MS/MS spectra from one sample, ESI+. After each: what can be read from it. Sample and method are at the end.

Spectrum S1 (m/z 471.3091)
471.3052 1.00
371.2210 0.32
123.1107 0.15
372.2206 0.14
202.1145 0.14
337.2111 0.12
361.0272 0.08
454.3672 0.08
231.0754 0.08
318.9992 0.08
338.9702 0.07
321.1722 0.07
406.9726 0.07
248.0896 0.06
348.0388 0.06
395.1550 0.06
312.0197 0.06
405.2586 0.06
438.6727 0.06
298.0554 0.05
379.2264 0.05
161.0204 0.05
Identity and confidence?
Best ion formula, uncertain: C29H43O5+. This scan alone may not settle the call. tR 4.7 min.

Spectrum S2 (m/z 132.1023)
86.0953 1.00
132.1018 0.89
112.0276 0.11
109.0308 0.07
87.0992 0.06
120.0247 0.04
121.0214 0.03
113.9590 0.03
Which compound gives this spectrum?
Tentatively Leucine, CC(C)CC(N)C(=O)O or a related isomer (C6H13NO2, [M+H]+). Likely class: Carboxylic acids and derivatives. This scan alone may not settle the call. tR 4.7 min.
Peaks:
  86.0953 C5H12N+ (CH2O2 lost)
  132.1018 C6H14NO2+ (precursor)
Candidates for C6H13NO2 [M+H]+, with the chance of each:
  Leucine, CC(C)CC(N)C(=O)O 57%
  Isoleucine, CCC(C)C(N)C(=O)O 6%
  none of these 37%

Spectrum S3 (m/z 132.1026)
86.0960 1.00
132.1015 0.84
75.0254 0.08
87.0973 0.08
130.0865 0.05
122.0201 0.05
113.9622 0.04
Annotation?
Tentatively Leucine, CC(C)CC(N)C(=O)O or a related isomer (C6H13NO2, [M+H]+). Likely class: Carboxylic acids and derivatives. tR 4.8 min.
Peaks:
  86.0960 C5H12N+ (CH2O2 lost)
  132.1015 C6H14NO2+ (precursor)
Candidates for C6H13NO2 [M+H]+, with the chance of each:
  Leucine, CC(C)CC(N)C(=O)O 61%
  Isoleucine, CCC(C)C(N)C(=O)O 7%
  none of these 32%

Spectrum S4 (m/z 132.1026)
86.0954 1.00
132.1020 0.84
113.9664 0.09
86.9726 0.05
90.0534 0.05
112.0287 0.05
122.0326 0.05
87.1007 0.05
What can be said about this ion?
Tentatively Leucine, CC(C)CC(N)C(=O)O or a related isomer (C6H13NO2, [M+H]+). Likely class: Carboxylic acids and derivatives. tR 4.7 min.
Peaks:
  86.0954 C5H12N+ (CH2O2 lost)
  90.0534 C3H8NO2+ (C3H6 lost)
  132.1020 C6H14NO2+ (precursor)
Candidates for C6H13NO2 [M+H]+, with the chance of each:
  Leucine, CC(C)CC(N)C(=O)O 61%
  Isoleucine, CCC(C)C(N)C(=O)O 7%
  none of these 32%

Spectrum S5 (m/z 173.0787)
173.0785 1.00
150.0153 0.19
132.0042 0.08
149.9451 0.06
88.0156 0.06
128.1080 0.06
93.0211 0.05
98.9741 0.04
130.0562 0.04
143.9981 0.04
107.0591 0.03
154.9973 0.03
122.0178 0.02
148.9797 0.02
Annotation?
Best ion formula, uncertain: C6H14NaO4+. The call may need more than this one scan. tR 4.1 min.

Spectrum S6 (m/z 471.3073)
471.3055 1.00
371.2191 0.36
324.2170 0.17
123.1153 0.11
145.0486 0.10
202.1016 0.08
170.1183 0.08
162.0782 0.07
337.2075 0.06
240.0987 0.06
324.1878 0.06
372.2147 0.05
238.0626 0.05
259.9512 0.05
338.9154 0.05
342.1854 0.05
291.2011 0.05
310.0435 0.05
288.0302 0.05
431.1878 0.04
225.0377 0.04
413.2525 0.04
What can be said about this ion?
Best ion formula, uncertain: C29H43O5+. This scan alone may not settle the call. tR 4.6 min.

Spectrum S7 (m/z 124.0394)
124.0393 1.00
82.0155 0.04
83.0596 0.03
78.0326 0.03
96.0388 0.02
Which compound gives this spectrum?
The ion is C6H6NO2+. This scan alone may not settle the call. tR 4.5 min.

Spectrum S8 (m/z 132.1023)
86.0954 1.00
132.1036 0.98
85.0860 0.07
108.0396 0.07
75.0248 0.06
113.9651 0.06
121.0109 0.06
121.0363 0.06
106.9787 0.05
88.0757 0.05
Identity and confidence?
Fragments with one fitting formula: 86.0954 C5H12N+. Candidate ion formulas, none certain: C6H14NO2+ (41% of fragment height). tR 4.2 min.

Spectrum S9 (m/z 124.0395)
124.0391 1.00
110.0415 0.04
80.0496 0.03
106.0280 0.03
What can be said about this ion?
C6H6NO2+; most likely C6H5NO2 as [M+H]+. No structure assigned. tR 4.2 min.
Peaks:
  80.0496 C5H6N+ (CO2 lost)
  106.0280 C6H4NO+ (H2O lost)
  124.0391 C6H6NO2+ (precursor)
Candidates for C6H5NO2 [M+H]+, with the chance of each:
  nicotinic acid, O=C(O)c1cccnc1 32%
  Isonicotinic acid, O=C(O)c1ccncc1 6%
  2-hydroxy-4-iminocyclohexa-2,5-dien-1-one, N=C1C=CC(=O)C(O)=C1 5%
  none of these 57%

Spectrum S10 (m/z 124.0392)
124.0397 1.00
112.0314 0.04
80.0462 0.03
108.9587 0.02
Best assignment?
The ion is C6H6NO2+. This scan alone may not settle the call. tR 4.4 min.

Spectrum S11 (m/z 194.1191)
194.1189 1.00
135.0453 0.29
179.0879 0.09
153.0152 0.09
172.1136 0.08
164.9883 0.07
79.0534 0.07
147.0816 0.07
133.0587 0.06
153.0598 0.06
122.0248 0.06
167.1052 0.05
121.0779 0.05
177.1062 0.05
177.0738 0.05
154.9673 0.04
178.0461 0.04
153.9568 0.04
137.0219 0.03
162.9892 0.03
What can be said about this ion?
Best ion formula, uncertain: C11H16NO2+. This scan alone may not settle the call. tR 4.4 min.

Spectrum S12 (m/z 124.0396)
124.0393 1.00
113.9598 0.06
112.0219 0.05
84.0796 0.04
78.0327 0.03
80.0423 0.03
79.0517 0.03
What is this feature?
The ion is C6H6NO2+. This scan alone may not settle the call. tR 4.6 min.

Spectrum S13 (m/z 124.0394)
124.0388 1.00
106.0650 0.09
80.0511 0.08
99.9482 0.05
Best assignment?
The ion is C6H6NO2+. This scan alone may not settle the call. tR 4.0 min.

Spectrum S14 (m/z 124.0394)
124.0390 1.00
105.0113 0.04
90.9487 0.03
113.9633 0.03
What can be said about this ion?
Best ion formula, uncertain: C6H6NO2+. This scan alone may not settle the call. tR 4.5 min.

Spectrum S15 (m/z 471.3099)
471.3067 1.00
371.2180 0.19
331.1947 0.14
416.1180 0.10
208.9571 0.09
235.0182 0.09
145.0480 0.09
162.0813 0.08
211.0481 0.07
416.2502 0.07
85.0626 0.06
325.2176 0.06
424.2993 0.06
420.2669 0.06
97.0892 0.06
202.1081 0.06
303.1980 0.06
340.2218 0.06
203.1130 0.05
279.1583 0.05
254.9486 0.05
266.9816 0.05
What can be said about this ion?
Best ion formula, uncertain: C29H43O5+. This scan alone may not settle the call. tR 4.6 min.

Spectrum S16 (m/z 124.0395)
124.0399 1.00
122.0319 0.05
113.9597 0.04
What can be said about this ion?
The ion is C6H6NO2+. This scan alone may not settle the call. tR 4.6 min.

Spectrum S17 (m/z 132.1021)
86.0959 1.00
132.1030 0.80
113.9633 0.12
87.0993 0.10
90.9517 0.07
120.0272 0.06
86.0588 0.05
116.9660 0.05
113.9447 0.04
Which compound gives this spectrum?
Tentatively Leucine, CC(C)CC(N)C(=O)O or a related isomer (C6H13NO2, [M+H]+). Likely class: Carboxylic acids and derivatives. This scan alone may not settle the call. tR 4.2 min.
Peaks:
  86.0588 C4H8NO+ (C2H6O lost)
  86.0959 C5H12N+ (CH2O2 lost)
  132.1030 C6H14NO2+ (precursor)
Candidates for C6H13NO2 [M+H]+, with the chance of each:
  Leucine, CC(C)CC(N)C(=O)O 51%
  Isoleucine, CCC(C)C(N)C(=O)O 8%
  none of these 41%

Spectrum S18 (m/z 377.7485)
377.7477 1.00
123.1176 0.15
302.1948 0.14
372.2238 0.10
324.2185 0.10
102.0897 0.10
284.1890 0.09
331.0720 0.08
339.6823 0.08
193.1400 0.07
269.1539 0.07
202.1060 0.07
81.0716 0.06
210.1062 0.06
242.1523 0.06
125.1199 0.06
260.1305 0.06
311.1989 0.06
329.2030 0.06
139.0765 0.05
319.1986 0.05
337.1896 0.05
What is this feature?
Fragments with one fitting formula: 123.1176 C9H15+, 81.0716 C6H9+. tR 4.5 min.

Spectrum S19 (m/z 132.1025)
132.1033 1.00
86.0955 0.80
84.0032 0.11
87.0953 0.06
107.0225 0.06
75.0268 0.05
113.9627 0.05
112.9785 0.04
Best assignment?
Tentatively Leucine, CC(C)CC(N)C(=O)O or a related isomer (C6H13NO2, [M+H]+). Likely class: Carboxylic acids and derivatives. tR 4.8 min.
Peaks:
  86.0955 C5H12N+ (CH2O2 lost)
  132.1033 C6H14NO2+ (precursor)
Candidates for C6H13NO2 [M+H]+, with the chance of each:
  Leucine, CC(C)CC(N)C(=O)O 60%
  Isoleucine, CCC(C)C(N)C(=O)O 7%
  none of these 33%

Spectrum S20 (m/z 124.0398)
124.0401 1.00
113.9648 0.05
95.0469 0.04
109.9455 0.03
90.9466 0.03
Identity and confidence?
The ion is C6H6NO2+. This scan alone may not settle the call. tR 4.0 min.

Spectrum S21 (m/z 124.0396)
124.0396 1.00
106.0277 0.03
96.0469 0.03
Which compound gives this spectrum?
C6H6NO2+; most likely C6H5NO2 as [M+H]+. No structure assigned. This scan alone may not settle the call. tR 4.5 min.
Peaks:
  106.0277 C6H4NO+ (H2O lost)
  124.0396 C6H6NO2+ (precursor)
Candidates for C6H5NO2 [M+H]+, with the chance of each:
  Picolinic acid, O=C(O)c1ccccn1 34%
  4H-furo[3,2-b]pyrrol-3-ol, Oc1coc2cc[nH]c12 3%
  none of these 63%

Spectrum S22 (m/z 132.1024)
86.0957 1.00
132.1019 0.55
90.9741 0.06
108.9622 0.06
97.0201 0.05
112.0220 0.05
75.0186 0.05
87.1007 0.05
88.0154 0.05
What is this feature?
Tentatively Leucine, CC(C)CC(N)C(=O)O or a related isomer (C6H13NO2, [M+H]+). Likely class: Carboxylic acids and derivatives. This scan alone may not settle the call. tR 4.2 min.
Peaks:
  86.0957 C5H12N+ (CH2O2 lost)
  132.1019 C6H14NO2+ (precursor)
Candidates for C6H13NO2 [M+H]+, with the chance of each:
  Leucine, CC(C)CC(N)C(=O)O 56%
  Isoleucine, CCC(C)C(N)C(=O)O 8%
  none of these 36%

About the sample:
Mass spectrometer: maXis
Run type: blank
Method: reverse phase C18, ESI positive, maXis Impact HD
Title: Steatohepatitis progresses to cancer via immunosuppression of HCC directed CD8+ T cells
